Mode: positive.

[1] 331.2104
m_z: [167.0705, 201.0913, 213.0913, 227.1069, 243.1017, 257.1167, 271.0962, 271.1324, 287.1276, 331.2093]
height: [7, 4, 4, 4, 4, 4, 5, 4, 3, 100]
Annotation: Ion formula C15H32NaO6+; adduct and structure open. Another ion of the same compound would help confirm this. RT 5.8 min.

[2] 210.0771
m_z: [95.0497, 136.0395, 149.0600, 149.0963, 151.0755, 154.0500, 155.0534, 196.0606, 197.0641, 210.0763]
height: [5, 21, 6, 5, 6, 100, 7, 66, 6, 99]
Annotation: Main product ions: 196.0606 C9H10NO4+, 154.0500 C7H8NO3+. Likely formula C10H11NO4 ([M+H]+, ion C10H12NO4+). (p = 0.86). RT 5.8 min.

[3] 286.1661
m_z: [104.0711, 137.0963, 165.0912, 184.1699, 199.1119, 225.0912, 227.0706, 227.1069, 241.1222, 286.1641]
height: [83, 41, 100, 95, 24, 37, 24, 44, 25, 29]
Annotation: Main product ions: 184.1699 C11H22NO+, 165.0912 C10H13O2+. Tentative composition C14H24NO5+. (p = 0.51). RT 5.8 min.

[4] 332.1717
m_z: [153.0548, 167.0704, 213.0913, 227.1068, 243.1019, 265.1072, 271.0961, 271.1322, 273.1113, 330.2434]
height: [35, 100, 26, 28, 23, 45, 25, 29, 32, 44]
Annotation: Probably not a sample metabolite as such: calcium adduct ion, CaC15H32O3S+. (p = 0.52). RT 5.8 min.

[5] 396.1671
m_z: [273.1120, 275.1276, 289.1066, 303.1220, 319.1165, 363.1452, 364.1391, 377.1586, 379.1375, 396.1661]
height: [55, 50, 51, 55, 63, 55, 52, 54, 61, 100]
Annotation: Precursor loses CH4O to 364.1391. Fragments: 319.1165 C17H19O6+, 303.1220 C17H19O5+. Tentative composition C19H26NO8+. (p = 0.57). RT 5.8 min.

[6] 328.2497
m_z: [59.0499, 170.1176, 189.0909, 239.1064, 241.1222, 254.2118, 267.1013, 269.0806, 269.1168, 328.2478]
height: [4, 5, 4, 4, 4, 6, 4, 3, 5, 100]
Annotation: Fragments: 254.2118 C15H28NO2+, 170.1176 C9H16NO2+, 59.0499 C3H7O+. Tentative composition C18H34NO4+. RT 5.8 min.

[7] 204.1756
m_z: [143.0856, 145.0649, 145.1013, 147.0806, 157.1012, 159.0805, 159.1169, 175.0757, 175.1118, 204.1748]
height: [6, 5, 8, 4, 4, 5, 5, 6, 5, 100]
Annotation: Precursor loses C2H7N to 159.1169, C3H9N to 145.1013. Tentative composition C14H22N+. RT 5.8 min.

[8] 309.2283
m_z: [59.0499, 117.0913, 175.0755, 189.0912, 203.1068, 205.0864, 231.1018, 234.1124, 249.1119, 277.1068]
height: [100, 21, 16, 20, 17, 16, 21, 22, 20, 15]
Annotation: Ion formula C15H33O6+; adduct and structure open. A better scan would help confirm this. RT 5.8 min.

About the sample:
Listed for the study as a whole: Synechococcus, environmental samples
Instrument: Q Exactive HF-X
Preparation in this study: Solid-phase extracted (PPL) marine DOM samples; LC-MS/MS on Q Exactive HF-X, positive ionisation, MS2 acquisition.
Study design: Interlaboratory comparison of LC-MS analysis of marine dissolved organic matter and algal extracts. Runs are replicate injections of DOM samples and blanks from one lab in positive mode.
Run details: method: positive mode, MS2, Q Exactive HF-X
Project: DOM Interlab-LCMS 2021 - lab 18
Keywords: DOM, Interlab LCMS
MassIVE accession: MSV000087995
